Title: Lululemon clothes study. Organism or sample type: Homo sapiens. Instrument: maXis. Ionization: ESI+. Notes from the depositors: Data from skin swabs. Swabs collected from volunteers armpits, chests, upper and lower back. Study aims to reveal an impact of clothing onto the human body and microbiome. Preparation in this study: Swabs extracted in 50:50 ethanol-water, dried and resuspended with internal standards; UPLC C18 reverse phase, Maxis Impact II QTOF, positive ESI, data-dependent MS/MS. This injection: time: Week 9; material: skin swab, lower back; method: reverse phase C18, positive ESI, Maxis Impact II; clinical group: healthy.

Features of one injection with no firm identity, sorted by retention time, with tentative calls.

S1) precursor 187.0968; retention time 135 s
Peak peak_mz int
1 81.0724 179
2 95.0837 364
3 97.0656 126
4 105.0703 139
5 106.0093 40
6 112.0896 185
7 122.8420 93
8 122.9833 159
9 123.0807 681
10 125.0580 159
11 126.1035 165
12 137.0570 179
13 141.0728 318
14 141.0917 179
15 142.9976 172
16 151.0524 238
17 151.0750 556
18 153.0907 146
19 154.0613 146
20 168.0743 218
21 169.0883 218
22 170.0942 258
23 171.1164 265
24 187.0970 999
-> Ion C9H15O4+, likely [M+H]+ of C9H14O4; structure open.
Peaks:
95.0837: C7H11+ (C2H4O4 lost)
97.0656: C6H9O+ (C3H6O3 lost)
105.0703: C8H9+ (CH6O4 lost)
123.0807: C8H11O+ (CH2O2 + H2O lost)
125.0580: C7H9O2+ (C2H6O2 lost)
141.0917: C8H13O2+ (CH2O2 lost)
151.0750: C9H11O2+ (2 H2O lost)
187.0970: C9H15O4+ precursor

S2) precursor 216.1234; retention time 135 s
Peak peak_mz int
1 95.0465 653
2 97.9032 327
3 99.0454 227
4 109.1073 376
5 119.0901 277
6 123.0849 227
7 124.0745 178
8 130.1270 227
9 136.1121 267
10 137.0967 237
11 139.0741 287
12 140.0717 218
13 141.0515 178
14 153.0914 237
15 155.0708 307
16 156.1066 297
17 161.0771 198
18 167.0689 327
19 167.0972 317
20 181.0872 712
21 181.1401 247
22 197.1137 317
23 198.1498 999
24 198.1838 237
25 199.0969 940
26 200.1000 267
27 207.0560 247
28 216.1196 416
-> Best ion formula, uncertain: C10H18NO4+.

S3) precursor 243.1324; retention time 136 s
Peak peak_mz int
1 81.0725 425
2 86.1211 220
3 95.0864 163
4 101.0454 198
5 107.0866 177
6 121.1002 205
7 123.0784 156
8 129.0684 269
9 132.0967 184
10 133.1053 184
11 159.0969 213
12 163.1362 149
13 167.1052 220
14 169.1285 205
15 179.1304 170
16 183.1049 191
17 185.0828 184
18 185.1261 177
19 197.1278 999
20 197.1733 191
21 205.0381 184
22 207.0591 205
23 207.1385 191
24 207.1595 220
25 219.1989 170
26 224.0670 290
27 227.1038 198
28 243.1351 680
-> Ion formula C11H19N2O4+; adduct and structure open. A better scan would help confirm this. Some main peaks are unassigned, so the spectrum may be mixed.

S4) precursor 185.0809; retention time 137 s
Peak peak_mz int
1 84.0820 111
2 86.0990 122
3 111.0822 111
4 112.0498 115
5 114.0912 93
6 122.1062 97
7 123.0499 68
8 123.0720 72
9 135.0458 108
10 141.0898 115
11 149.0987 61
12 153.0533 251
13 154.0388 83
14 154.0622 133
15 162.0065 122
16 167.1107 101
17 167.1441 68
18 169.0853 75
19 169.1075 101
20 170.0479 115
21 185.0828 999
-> Neutral losses: CH5N to 154.0388, C2H2O3 to 111.0822. By mass alone: 111.0822 C7H11O+.

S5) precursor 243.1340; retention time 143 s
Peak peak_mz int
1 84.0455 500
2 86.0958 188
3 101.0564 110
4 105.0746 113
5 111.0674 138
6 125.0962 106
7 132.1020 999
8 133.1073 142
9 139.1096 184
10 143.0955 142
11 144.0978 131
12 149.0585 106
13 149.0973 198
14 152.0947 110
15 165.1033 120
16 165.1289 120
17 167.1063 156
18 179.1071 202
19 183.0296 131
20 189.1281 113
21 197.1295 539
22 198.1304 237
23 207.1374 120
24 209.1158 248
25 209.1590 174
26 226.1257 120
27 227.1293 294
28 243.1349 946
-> Best ion formula, uncertain: C11H19N2O4+.
Peaks:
84.0455: C4H6NO+
86.0958: C5H12N+
125.0962: C8H13O+
132.1020: C6H14NO2+
149.0585: C9H9O2+ (C2H10N2O2 lost)
149.0973: C10H13O+ (CH6N2O3 lost)
165.1033: C9H13N2O+ (C2H6O3 lost)
167.1063: C10H15O2+ (CH4N2O2 lost)
197.1295: C10H17N2O2+ (CH2O2 lost)
243.1349: C11H19N2O4+ precursor
Possible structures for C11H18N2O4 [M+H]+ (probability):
Pyroglutamylleucine, CC(C)CC(NC(=O)C1CCC(=O)N1)C(=O)O (0.29)
PyroglutamylIsoleucine, CCC(C)C(NC(=O)C1CCC(=O)N1)C(=O)O (0.06)
2-[(5-oxopyrrolidine-2-carbonyl)amino]hexanoic acid, CCCCC(NC(=O)C1CCC(=O)N1)C(=O)O (0.04)
none of these (0.61)

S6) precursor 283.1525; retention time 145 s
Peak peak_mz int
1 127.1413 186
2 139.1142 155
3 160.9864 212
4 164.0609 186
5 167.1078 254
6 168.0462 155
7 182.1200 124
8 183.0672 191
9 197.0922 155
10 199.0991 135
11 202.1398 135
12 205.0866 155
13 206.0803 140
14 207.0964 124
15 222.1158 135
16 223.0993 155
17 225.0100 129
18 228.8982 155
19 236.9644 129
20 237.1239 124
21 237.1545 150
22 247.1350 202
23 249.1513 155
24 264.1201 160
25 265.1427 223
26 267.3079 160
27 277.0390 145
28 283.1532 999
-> Best ion formula, uncertain: C15H23O5+. A better scan would help confirm this. Some main peaks are unassigned, so the spectrum may be mixed.

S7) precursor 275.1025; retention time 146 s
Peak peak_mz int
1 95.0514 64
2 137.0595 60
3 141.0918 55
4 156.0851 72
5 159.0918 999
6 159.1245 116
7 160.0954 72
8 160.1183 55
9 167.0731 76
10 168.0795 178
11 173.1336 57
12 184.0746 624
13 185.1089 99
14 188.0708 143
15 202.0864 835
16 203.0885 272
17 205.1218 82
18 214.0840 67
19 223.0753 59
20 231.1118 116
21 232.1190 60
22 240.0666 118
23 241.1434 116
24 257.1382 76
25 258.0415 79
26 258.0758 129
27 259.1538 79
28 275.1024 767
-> Neutral losses: NH3 to 258.0758, H2O + NH3 to 240.0666, CO2 to 231.1118. Ranked ion formulas (unconfirmed): C14H15N2O4+ (65% of fragment height). The first would be C14H14N2O4 as [M+H]+. Under C14H15N2O4+: fragments: 258.0758 C14H12NO4+, 240.0666 C14H10NO3+, 231.1118 C13H15N2O2+, 214.0840 C13H12NO2+, 202.0864 C12H12NO2+, 188.0708 C11H10NO2+, 185.1089 C12H13N2+, 184.0746 C12H10NO+, 168.0795 C12H10N+, 159.0918 C10H11N2+, 137.0595 C8H9O2+.

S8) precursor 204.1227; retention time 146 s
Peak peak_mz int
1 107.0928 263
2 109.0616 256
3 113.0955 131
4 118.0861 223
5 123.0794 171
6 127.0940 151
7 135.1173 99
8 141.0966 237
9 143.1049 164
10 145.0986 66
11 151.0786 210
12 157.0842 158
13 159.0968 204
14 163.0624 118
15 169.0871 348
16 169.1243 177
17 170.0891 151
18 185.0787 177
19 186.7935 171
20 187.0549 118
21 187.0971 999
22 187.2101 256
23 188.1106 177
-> Best ion formula, uncertain: C9H18NO4+. Some main peaks are unassigned, so the spectrum may be mixed.

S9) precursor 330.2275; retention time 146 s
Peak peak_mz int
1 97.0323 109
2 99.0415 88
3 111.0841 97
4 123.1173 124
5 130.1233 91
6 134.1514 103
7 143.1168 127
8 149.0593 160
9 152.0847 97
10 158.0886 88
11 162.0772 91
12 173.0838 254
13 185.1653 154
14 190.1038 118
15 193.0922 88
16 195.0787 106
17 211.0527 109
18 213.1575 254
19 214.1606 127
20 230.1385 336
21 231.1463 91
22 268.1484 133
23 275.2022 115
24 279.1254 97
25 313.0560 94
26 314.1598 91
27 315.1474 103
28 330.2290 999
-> Best ion formula, uncertain: C17H32NO5+. A better scan would help confirm this.

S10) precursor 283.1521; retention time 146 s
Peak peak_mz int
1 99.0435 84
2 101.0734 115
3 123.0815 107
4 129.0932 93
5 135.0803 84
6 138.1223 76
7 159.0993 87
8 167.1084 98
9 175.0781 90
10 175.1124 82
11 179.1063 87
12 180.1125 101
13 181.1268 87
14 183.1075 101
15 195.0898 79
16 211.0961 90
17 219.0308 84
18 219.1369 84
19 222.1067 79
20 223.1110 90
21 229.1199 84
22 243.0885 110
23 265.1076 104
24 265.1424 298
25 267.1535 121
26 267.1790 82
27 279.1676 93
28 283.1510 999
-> Best ion formula, uncertain: C15H23O5+. A better scan would help confirm this.

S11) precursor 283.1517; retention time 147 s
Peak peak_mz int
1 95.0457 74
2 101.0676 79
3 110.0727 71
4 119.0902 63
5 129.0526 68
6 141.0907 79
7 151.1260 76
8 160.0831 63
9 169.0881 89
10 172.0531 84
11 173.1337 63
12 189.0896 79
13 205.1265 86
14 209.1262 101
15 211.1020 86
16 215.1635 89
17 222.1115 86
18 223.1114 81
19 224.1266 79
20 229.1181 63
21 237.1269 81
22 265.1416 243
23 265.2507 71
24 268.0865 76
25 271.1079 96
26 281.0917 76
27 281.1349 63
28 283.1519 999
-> Best ion formula, uncertain: C15H23O5+. A better scan would help confirm this.

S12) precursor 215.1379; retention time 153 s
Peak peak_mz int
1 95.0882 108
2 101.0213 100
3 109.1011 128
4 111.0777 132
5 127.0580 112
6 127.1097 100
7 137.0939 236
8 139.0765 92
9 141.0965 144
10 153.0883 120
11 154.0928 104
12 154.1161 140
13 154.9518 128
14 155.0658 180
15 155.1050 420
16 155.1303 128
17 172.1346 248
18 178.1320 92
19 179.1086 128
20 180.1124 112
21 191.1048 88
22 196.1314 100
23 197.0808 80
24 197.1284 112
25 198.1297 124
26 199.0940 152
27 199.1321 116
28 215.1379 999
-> Ion formula C10H19N2O3+; adduct and structure open. A better scan would help confirm this.

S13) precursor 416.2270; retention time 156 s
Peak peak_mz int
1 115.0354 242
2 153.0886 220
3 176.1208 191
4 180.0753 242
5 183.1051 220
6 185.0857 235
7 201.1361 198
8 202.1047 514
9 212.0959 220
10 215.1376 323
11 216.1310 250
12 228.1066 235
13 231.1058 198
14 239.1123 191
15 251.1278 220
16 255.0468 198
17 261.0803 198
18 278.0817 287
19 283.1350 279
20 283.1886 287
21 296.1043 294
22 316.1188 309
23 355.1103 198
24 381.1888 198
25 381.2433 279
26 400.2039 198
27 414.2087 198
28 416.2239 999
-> Ion formula C20H34NO8+; adduct and structure open. A better scan would help confirm this.

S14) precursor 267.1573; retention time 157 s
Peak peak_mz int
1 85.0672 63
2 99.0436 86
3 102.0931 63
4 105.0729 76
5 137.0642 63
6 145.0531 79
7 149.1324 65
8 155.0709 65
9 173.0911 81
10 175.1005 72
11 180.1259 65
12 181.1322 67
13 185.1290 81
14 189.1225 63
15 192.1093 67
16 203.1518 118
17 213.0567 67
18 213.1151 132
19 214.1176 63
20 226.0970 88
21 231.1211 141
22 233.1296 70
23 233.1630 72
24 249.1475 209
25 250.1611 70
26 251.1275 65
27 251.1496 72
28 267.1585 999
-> Best ion formula, uncertain: C15H23O4+. A better scan would help confirm this.

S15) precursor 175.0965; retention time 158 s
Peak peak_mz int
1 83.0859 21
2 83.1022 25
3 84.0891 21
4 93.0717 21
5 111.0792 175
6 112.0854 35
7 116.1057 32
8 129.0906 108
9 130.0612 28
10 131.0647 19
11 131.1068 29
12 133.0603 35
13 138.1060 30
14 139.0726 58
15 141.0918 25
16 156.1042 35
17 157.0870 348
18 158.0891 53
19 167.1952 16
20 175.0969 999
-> [M+H]+ of C8H14O4, probably Suberic acid, O=C(O)CCCCCCC(=O)O.
Peaks:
83.0859: C6H11+ (C2H4O4 lost)
93.0717: C7H9+ (CH6O4 lost)
111.0792: C7H11O+ (CH2O2 + H2O lost)
129.0906: C7H13O2+ (CH2O2 lost)
131.1068: C7H15O2+ (CO2 lost)
157.0870: C8H13O3+ (H2O lost)
175.0969: C8H15O4+ precursor
Possible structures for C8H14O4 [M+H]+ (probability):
Suberic acid, O=C(O)CCCCCCC(=O)O (0.75)
none of these (0.25)

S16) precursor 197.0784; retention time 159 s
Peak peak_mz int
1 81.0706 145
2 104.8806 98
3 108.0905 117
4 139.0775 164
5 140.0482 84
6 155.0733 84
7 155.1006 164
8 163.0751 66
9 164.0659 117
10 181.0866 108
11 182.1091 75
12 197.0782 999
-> Best ion formula, uncertain: C8H14NaO4+. This ion alone may not settle the call.

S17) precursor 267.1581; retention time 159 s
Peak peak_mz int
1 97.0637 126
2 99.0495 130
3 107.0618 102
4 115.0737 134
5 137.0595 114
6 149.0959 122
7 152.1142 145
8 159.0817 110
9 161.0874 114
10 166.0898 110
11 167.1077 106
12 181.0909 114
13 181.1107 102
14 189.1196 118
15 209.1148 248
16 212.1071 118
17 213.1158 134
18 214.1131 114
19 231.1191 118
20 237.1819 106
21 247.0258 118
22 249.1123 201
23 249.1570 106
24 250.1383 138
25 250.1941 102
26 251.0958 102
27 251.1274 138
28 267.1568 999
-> Best ion formula, uncertain: C15H23O4+. A better scan would help confirm this. Some main peaks are unassigned, so the spectrum may be mixed.

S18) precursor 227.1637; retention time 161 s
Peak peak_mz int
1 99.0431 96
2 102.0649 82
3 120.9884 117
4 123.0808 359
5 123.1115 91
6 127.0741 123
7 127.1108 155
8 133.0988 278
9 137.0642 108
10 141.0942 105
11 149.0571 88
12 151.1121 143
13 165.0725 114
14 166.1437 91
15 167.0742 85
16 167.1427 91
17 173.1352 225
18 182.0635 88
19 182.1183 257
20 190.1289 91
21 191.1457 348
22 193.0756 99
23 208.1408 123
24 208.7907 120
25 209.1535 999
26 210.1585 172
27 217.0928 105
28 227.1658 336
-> Best ion formula, uncertain: C13H23O3+.

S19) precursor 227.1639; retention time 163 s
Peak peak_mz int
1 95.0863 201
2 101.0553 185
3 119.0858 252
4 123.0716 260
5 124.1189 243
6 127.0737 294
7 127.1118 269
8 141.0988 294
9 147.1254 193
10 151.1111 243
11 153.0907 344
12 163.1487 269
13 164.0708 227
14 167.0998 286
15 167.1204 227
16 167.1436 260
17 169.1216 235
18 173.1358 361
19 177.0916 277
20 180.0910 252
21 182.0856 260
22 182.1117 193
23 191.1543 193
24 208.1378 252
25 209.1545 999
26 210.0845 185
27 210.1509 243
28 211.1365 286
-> Ion formula C13H23O3+; adduct and structure open.
